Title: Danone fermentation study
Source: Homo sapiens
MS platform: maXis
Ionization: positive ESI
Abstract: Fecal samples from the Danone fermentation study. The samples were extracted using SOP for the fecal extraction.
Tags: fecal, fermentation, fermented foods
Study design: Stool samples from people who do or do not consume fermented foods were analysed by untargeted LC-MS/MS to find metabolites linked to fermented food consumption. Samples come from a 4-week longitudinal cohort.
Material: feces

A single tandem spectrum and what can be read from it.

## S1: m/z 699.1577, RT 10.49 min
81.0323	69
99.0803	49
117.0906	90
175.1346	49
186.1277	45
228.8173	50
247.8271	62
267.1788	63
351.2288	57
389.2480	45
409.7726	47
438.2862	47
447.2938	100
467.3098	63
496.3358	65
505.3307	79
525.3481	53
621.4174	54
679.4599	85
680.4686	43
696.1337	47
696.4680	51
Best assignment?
Not annotated.
